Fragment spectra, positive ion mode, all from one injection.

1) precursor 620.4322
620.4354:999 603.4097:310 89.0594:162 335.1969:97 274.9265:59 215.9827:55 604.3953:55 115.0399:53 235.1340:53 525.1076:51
Ion formula probably C32H62NO10+. This scan alone may not settle the call. Retention time: 435 s.

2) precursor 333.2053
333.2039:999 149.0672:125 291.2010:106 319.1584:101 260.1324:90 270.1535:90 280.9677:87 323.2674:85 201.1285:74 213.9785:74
Ion formula probably C20H29O4+. This scan alone may not settle the call. Retention time: 353 s.

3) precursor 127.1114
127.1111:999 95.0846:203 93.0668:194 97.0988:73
The ion is C8H15O+. Retention time: 366 s.

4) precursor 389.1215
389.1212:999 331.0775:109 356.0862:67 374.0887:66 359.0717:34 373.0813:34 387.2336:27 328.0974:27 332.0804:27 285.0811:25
Likely Artemetin, COc1ccc(-c2oc3cc(OC)c(OC)c(O)c3c(=O)c2OC)cc1OC or a close isomer (C20H20O8, [M+H]+). Retention time: 320 s.

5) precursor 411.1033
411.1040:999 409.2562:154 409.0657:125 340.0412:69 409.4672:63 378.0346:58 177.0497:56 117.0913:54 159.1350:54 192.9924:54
The ion is C20H20NaO8+. This scan alone may not settle the call. Retention time: 364 s.

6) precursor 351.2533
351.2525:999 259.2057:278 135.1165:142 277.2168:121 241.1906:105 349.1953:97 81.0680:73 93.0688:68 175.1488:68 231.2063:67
Ion formula probably C21H35O4+. Retention time: 371 s.

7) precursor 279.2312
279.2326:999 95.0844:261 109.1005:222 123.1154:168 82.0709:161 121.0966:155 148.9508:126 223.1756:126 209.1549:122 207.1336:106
Ion formula probably C18H31O2+. Retention time: 436 s.

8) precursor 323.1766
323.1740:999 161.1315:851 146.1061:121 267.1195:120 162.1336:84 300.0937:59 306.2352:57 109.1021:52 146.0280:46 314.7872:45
C20H23N2O2+; most likely C20H22N2O2 as [M+H]+. No structure assigned. This scan alone may not settle the call. Retention time: 401 s.
Assigned peaks: 323.1740 = C20H23N2O2+ precursor; 161.1315 = C12H17+; 109.1021 = C8H13+

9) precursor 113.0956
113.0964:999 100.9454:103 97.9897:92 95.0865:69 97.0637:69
C7H13O+; most likely C7H12O as [M+H]+. No structure assigned. Retention time: 366 s.

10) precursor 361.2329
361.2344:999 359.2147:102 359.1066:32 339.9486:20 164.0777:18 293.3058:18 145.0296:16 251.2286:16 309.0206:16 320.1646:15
Ion formula probably C20H34NaO4+. This scan alone may not settle the call. Retention time: 433 s.

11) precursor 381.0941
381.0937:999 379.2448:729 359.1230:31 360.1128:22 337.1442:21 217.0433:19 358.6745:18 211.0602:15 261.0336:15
Ion formula probably C19H18NaO7+. This scan alone may not settle the call. Retention time: 338 s.

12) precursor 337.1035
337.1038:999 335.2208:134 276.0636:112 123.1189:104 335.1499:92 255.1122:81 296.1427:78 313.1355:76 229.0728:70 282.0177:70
Ion formula probably C18H18NaO5+. Another ion of the same compound would help confirm this. Retention time: 385 s.

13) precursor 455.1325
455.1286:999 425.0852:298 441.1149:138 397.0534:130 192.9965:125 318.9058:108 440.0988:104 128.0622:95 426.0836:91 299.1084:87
The ion is C22H24NaO9+. This scan alone may not settle the call. Retention time: 330 s.
Assigned peaks: 455.1286 = C22H24NaO9+ precursor; 441.1149 = C21H22NaO9+ (CH2 lost); 425.0852 = C20H18NaO9+ (C2H6 lost); 397.0534 = C18H14NaO9+ (C4H10 lost)

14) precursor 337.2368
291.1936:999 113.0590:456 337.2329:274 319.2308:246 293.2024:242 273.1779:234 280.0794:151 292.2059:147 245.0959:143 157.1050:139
The ion is C20H33O4+. Retention time: 432 s.

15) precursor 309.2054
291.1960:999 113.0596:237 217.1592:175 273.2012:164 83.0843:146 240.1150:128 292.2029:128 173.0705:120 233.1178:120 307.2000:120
Ion formula probably C18H29O4+. Retention time: 325 s.
Assigned peaks: 291.1960 = C18H27O3+ (H2O lost); 217.1592 = C15H21O+ (C3H8O3 lost); 113.0596 = C6H9O2+; 83.0843 = C6H11+
Structure candidates for C18H28O4 [M+H]+, most likely first: C=CCC1OC2OC3(C)CCC4C(C)CCC(C1C)C24OO3, p=20%; something else, p=80%

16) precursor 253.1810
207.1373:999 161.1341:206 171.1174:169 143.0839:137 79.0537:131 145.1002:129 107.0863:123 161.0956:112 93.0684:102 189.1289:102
Ion formula probably C15H25O3+. Retention time: 426 s.
Assigned peaks: 207.1373 = C13H19O2+ (C2H6O lost); 171.1174 = C13H15+ (C2H10O3 lost); 107.0863 = C8H11+; 93.0684 = C7H9+; 79.0537 = C6H7+

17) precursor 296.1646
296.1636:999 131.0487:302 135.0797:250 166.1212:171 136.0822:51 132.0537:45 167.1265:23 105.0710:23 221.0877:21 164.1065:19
Tentatively Herclavine, COc1ccc(CCN(C)C(=O)C=Cc2ccccc2)cc1 (C19H21NO2, [M+H]+). This scan alone may not settle the call. Retention time: 344 s.
Assigned peaks: 296.1636 = C19H22NO2+ precursor; 166.1212 = C10H16NO+; 164.1065 = C10H14NO+; 135.0797 = C9H11O+; 131.0487 = C9H7O+; 105.0710 = C8H9+
Structure candidates for C19H21NO2 [M+H]+, most likely first: Herclavine, COc1ccc(CCN(C)C(=O)C=Cc2ccccc2)cc1, p=50%; CC(NC(=O)C=Cc1ccccc1)=C1C(=O)CC2C1C2(C)C, p=5%; something else, p=45%

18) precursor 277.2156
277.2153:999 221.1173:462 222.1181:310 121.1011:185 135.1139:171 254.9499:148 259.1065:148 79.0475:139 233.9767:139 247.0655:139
The ion is C18H29O2+. This scan alone may not settle the call. Some main peaks are unassigned, so the spectrum may be mixed. Retention time: 407 s.

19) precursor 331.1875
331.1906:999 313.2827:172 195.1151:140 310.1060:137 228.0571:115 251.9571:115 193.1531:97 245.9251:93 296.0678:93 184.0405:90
Ion formula probably C20H27O4+. This scan alone may not settle the call. Retention time: 416 s.

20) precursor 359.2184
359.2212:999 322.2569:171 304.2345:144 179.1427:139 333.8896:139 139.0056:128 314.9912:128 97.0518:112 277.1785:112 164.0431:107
Ion formula probably C20H32NaO4+. This scan alone may not settle the call. Retention time: 432 s.

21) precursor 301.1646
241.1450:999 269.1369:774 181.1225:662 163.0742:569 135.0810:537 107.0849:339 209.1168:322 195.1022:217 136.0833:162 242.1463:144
C15H25O6+; most likely C15H24O6 as [M+H]+. No structure assigned. Retention time: 341 s.
Assigned peaks: 269.1369 = C14H21O5+ (CH4O lost); 209.1168 = C12H17O3+ (C3H8O3 lost); 195.1022 = C11H15O3+; 181.1225 = C11H17O2+; 163.0742 = C10H11O2+; 135.0810 = C9H11O+; 107.0849 = C8H11+

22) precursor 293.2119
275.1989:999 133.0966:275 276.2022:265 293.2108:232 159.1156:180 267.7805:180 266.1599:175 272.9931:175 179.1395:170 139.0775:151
Ion formula probably C18H29O3+. Some main peaks are unassigned, so the spectrum may be mixed. Retention time: 424 s.

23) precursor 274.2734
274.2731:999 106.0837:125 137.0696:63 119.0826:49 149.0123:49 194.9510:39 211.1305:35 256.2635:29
Ion formula probably C16H36NO2+. Retention time: 319 s.

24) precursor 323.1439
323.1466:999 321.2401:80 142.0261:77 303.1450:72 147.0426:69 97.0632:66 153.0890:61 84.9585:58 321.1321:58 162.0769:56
The ion is C15H24NaO6+. Another ion of the same compound would help confirm this. Retention time: 338 s.

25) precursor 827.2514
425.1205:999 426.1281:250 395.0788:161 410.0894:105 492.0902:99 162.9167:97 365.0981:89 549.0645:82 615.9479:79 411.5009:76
[2M+Na]+ of C21H22O8; a weak lead is Nobiletin, COc1ccc(-c2cc(=O)c3c(OC)c(OC)c(OC)c(OC)c3o2)cc1OC or something close to it. Another ion of the same compound would help confirm this. Retention time: 317 s.

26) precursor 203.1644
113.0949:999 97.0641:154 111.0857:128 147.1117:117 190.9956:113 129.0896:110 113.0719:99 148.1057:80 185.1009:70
Ion formula probably C11H23O3+. Retention time: 372 s.
Assigned peaks: 129.0896 = C7H13O2+ (C4H10O lost); 113.0949 = C7H13O+ (C4H10O2 lost); 97.0641 = C6H9O+

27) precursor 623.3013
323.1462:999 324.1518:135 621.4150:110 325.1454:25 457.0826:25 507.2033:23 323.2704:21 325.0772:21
Ion formula probably C30H48NaO12+. Retention time: 347 s.

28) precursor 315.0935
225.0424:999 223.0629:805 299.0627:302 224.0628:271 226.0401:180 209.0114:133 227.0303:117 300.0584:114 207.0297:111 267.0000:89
Likely siloxane background ion. Retention time: 395 s.

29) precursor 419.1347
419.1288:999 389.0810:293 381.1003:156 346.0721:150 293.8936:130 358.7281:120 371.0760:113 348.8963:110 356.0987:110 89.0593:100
The ion is C21H23O9+. This scan alone may not settle the call. Retention time: 380 s.

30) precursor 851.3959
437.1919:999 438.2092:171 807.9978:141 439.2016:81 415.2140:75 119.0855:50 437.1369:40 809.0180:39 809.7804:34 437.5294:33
Ion formula probably C48H60NaO12+. This scan alone may not settle the call. Retention time: 369 s.
Assigned peaks: 119.0855 = C9H11+

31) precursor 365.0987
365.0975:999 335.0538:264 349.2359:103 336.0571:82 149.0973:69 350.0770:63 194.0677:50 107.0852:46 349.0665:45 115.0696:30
C19H18NaO6+; most likely C19H18O6 as [M+Na]+. No structure assigned. Retention time: 317 s.
Assigned peaks: 365.0975 = C19H18NaO6+ precursor; 349.0665 = C18H14NaO6+ (CH4 lost); 335.0538 = C17H12NaO6+ (C2H6 lost); 107.0852 = C8H11+

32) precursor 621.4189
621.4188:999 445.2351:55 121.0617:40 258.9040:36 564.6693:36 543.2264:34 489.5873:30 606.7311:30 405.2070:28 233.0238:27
The ion is C30H62NaO11+. Another ion of the same compound would help confirm this. Retention time: 351 s.

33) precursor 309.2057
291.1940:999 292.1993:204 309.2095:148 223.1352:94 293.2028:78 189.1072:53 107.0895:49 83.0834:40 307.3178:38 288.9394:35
C18H29O4+; most likely C18H28O4 as [M+H]+. No structure assigned. Retention time: 388 s.
Assigned peaks: 291.1940 = C18H27O3+ (H2O lost)

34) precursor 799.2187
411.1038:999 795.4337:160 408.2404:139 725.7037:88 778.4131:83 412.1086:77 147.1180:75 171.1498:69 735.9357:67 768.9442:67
The ion is C40H40NaO16+. This scan alone may not settle the call. Retention time: 364 s.

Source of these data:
Species: Citrus sinensis
Instrument: maXis 4G
Material: leaf
Extract: ethanol (100%)
Data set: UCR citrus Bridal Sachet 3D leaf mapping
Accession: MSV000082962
